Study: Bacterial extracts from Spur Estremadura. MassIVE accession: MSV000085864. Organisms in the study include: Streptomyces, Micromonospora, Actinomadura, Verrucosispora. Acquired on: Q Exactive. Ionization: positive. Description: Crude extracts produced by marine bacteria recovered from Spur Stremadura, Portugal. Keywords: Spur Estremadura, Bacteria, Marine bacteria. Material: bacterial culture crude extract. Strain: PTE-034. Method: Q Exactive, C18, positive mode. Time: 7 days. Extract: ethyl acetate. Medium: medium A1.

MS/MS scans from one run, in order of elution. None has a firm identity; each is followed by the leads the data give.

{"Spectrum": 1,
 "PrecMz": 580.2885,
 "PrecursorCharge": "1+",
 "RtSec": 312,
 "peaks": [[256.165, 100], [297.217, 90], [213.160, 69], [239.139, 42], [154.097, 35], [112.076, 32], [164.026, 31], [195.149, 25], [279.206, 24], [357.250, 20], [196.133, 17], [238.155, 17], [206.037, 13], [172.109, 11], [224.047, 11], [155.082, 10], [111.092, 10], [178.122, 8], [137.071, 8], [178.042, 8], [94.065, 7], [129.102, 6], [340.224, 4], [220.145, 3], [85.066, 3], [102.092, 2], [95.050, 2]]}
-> By mass alone: 154.097 C7H12N3O+, 111.092 C6H11N2+, 94.065 C6H8N+.

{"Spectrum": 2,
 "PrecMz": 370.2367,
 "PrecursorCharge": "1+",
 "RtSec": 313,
 "peaks": [[275.179, 100, "C21H23+ (C2H9NO3 lost)"], [169.101, 81, "C13H13+"], [221.133, 38, "C17H17+"], [197.132, 38, "C15H17+"], [352.227, 25, "C23H30NO2+ (H2O lost)"], [233.133, 22], [207.117, 21, "C16H15+"], [260.156, 20, "C20H20+•"], [293.189, 19, "C21H25O+ (C2H7NO2 lost)"], [112.076, 18, "C6H10NO+"], [157.101, 18, "C12H13+"], [142.087, 17, "C7H12NO2+"], [209.132, 16, "C16H17+"], [123.081, 15, "C8H11O+"], [310.216, 15, "C21H28NO+ (C2H4O2 lost)"], [237.163, 15, "C18H21+"], [195.116, 15, "C15H15+"], [183.117, 14, "C14H15+"], [247.149, 14], [95.086, 13, "C7H11+"], [263.179, 13, "C20H23+"], [219.117, 13], [100.076, 12, "C5H10NO+"], [223.148, 11, "C17H19+"], [235.148, 11, "C18H19+"], [246.140, 11], [370.236, 10, "precursor"], [105.070, 10, "C8H9+"]]}
-> Ion C23H32NO3+, likely [M+H]+ of C23H31NO3; structure open.

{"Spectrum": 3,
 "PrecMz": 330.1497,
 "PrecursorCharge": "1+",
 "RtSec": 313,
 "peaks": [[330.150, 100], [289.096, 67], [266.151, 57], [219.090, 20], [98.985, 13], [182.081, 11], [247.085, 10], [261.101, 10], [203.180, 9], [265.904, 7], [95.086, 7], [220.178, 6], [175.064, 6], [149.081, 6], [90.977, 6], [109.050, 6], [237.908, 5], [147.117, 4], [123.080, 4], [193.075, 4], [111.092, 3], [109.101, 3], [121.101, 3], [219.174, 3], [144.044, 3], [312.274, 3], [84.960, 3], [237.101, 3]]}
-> The ion is C17H25NNaO2S+. This ion alone may not settle the call.

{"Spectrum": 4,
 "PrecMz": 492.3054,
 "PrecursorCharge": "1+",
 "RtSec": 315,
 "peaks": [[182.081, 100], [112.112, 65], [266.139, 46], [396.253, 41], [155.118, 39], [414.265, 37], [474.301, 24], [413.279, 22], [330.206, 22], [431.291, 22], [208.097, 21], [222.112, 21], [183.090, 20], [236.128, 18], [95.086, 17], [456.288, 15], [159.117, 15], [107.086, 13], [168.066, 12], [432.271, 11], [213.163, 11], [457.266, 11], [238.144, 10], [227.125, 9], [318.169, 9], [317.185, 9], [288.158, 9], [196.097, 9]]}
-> By mass alone: 159.117 C12H15+, 112.112 C7H14N+, 107.086 C8H11+, 95.086 C7H11+.

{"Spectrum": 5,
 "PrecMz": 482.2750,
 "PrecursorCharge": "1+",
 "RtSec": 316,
 "peaks": [[198.076, 100, "C9H12NO4+"], [212.092, 44, "C10H14NO4+"], [109.101, 19, "C8H13+"], [464.265, 17, "C25H38NO7+ (H2O lost)"], [182.081, 15, "C9H12NO3+"], [254.102, 10, "C12H16NO5+"], [446.254, 10, "C25H36NO6+ (2 H2O lost)"], [482.282, 8], [199.087, 8], [93.070, 8, "C7H9+"], [394.275, 7], [428.242, 7, "C25H34NO5+ (3 H2O lost)"], [337.253, 6, "C24H33O+"], [429.311, 6], [151.112, 5, "C10H15O+"], [350.160, 5, "C18H24NO6+"], [411.299, 5], [107.086, 4, "C8H11+"], [95.086, 4, "C7H11+"], [183.052, 4], [135.117, 4, "C10H15+"], [252.124, 4], [362.197, 4], [210.076, 4], [319.243, 3], [238.108, 3], [264.123, 3], [156.080, 3]]}
-> Ion formula probably C25H40NO8+.

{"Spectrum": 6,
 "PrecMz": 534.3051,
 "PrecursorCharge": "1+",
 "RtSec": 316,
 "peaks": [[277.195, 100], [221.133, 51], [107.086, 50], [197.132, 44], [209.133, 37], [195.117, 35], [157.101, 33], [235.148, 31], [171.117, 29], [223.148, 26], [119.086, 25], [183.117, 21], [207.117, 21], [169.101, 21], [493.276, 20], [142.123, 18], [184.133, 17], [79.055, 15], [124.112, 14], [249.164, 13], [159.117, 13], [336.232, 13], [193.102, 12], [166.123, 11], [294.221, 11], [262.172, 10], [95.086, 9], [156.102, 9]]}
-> By mass alone: 171.117 C13H15+, 169.101 C13H13+, 159.117 C12H15+, 157.101 C12H13+, 156.102 C8H14NO2+, 124.112 C8H14N+, 119.086 C9H11+, 107.086 C8H11+, 95.086 C7H11+, 79.055 C6H7+. Tentative formulas, best first: C29H44NO8+ 0.22; C22H49NO11P+ 0.08.

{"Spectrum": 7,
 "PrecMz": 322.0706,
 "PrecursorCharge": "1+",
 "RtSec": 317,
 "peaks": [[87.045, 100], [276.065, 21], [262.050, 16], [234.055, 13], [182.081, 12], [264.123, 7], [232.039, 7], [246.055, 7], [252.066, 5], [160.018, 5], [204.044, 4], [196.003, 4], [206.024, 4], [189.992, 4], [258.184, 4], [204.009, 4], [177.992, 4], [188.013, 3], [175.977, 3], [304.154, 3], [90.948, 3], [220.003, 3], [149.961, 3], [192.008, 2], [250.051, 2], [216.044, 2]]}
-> Precursor loses CH2O2 to 276.065, C2H4O2 to 262.050. By mass alone: 87.045 C4H7O2+. Tentative formulas, best first: C10H16N3O7S+ 0.49.

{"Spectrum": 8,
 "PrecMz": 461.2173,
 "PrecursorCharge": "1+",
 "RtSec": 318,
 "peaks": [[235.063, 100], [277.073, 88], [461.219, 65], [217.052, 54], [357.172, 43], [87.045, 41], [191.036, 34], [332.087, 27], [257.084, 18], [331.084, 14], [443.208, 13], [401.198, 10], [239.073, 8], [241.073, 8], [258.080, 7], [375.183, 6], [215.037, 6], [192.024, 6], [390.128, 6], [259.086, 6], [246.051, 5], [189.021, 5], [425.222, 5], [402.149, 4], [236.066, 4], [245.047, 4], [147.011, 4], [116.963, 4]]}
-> Precursor loses H2O to 443.208. By mass alone: 87.045 C4H7O2+.

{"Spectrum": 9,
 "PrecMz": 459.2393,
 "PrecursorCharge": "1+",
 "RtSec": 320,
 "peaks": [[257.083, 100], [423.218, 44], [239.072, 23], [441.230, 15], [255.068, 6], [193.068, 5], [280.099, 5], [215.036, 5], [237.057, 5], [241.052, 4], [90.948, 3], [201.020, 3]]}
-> Precursor loses H2O to 441.230, 2 H2O to 423.218.

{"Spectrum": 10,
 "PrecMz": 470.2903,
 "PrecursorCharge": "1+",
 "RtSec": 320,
 "peaks": [[131.086, 100, "C10H11+"], [105.070, 94, "C8H9+"], [145.101, 73, "C11H13+"], [143.085, 70, "C11H11+"], [107.086, 65, "C8H11+"], [119.086, 63, "C9H11+"], [79.055, 62, "C6H7+"], [93.070, 61, "C7H9+"], [91.055, 56, "C7H7+"], [157.101, 51, "C12H13+"], [107.049, 49, "C7H7O+"], [84.081, 48, "C5H10N+"], [173.132, 47, "C13H17+"], [81.070, 45, "C6H9+"], [171.117, 43, "C13H15+"], [117.070, 42, "C9H9+"], [133.101, 40, "C10H13+"], [169.101, 39, "C13H13+"], [135.080, 38, "C9H11O+"], [133.065, 36, "C9H9O+"], [183.117, 35, "C14H15+"], [95.050, 35, "C6H7O+"], [147.080, 35, "C10H11O+"], [155.085, 35, "C12H11+"], [159.117, 34, "C12H15+"], [129.070, 33, "C10H9+"], [197.132, 31, "C15H17+"], [199.148, 31, "C15H19+"]]}
-> Tentatively CC1=CC=CC=CC(O)CC(O)C(O)C(O)C(C)C=CC=CC=CC(=O)NC(C)CC=CC=C1 or a related isomer (C28H39NO5, [M+H]+).

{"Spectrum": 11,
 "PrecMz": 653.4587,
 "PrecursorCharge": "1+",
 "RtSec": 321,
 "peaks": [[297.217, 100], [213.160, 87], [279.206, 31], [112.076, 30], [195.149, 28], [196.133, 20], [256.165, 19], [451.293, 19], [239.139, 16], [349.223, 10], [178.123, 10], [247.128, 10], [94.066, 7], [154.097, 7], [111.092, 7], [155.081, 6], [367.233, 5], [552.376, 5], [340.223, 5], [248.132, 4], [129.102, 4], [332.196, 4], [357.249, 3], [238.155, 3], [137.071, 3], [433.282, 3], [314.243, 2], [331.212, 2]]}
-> By mass alone: 154.097 C7H12N3O+, 111.092 C6H11N2+, 94.066 C6H8N+.

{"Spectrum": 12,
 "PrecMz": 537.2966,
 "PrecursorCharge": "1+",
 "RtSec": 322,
 "peaks": [[537.296, 100, "precursor"], [245.092, 92, "C13H13N2O3+"], [119.086, 90, "C9H11+"], [161.132, 86, "C12H17+"], [519.285, 68, "C31H39N2O5+ (H2O lost)"], [185.071, 50, "C11H9N2O+"], [159.117, 49, "C12H15+"], [107.086, 47, "C8H11+"], [121.101, 44, "C9H13+"], [173.133, 44, "C13H17+"], [135.117, 27, "C10H15+"], [133.101, 27, "C10H13+"], [109.102, 26, "C8H13+"], [215.179, 23, "C16H23+"], [145.101, 17, "C11H13+"], [105.070, 15, "C8H9+"], [217.097, 14, "C12H13N2O2+"], [187.148, 13, "C14H19+"], [93.070, 13, "C7H9+"], [263.103, 12, "C13H15N2O4+"], [123.117, 12, "C9H15+"], [95.086, 11, "C7H11+"], [275.200, 11, "C18H27O2+"], [147.117, 10, "C11H15+"], [83.086, 9, "C6H11+"], [219.138, 8, "C14H19O2+"], [201.127, 8, "C14H17O+"], [205.122, 8, "C13H17O2+"]]}
-> Ion formula probably C31H41N2O6+.

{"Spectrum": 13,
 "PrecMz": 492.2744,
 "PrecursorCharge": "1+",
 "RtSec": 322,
 "peaks": [[492.271, 100, "precursor"], [266.138, 38, "C14H20NO4+"], [182.081, 36, "C9H12NO3+"], [431.290, 17], [474.302, 16], [413.280, 14], [396.253, 12], [414.266, 10, "C25H36NO4+ (C3H3NaO lost)"], [236.128, 8, "C13H18NO3+"], [222.113, 7, "C12H16NO3+"], [208.097, 7, "C11H14NO3+"], [176.143, 7, "C12H18N+"], [159.116, 6, "C12H15+"], [149.132, 6, "C11H17+"], [457.270, 6], [330.206, 6], [400.210, 5], [317.187, 5, "C21H26NaO+"], [238.143, 5, "C13H20NO3+"], [107.086, 5, "C8H11+"], [432.263, 4, "C27H37NaO3+•"], [121.102, 4, "C9H13+"], [95.086, 4, "C7H11+"], [213.162, 4], [183.088, 4, "C9H13NO3+•"], [135.117, 3, "C10H15+"], [109.102, 3, "C8H13+"], [168.066, 3, "C8H10NO3+"]]}
-> Ion formula probably C28H39NNaO5+. This ion alone may not settle the call.

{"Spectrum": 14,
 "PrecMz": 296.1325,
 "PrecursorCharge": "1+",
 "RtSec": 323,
 "peaks": [[124.043, 100, "C3H10NO2S+"], [131.086, 46, "C10H11+"], [296.131, 26, "precursor"], [145.101, 9, "C11H13+"], [173.096, 8, "C12H13O+"], [107.016, 2], [105.070, 2]]}
-> Ion C15H22NO3S+, likely [M+H]+ of C15H21NO3S; structure open.
Candidates for C15H21NO3S [M+H]+, with the chance of each: 3-cyclopropyl-N-(2-methylsulfonylethyl)-3-phenylpropanamide, CS(=O)(=O)CCNC(=O)CC(c1ccccc1)C1CC1: 42% | not listed: 58%

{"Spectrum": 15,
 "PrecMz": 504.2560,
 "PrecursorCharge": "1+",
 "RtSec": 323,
 "peaks": [[504.256, 100, "precursor"], [305.172, 19, "C16H26NaO4+"], [420.199, 11, "C20H31NNaO7+ (C5H8O lost)"], [247.128, 4], [243.068, 3, "C17H9NO+•"], [233.066, 3, "C9H13O7+"], [463.238, 2], [248.132, 2], [221.115, 2, "C11H18NaO3+"], [220.058, 2, "C9H11NNaO4+"], [294.095, 2, "C12H17NNaO6+"], [219.033, 2], [182.081, 2, "C9H12NO3+"], [443.205, 1, "C23H32NaO7+ (C2H7NO lost)"], [206.042, 1, "C8H9NNaO4+"], [335.183, 1, "C17H28NaO5+"], [205.017, 1], [191.105, 1, "C10H16NaO2+"], [259.063, 1], [187.006, 1], [261.081, 1], [250.068, 1, "C10H13NNaO5+"], [486.243, 1], [191.002, 1], [234.074, 1, "C10H13NNaO4+"], [176.985, 1], [201.022, 1], [218.043, 1, "C9H9NNaO4+"]]}
-> Ion formula probably C25H39NNaO8+. This ion alone may not settle the call.
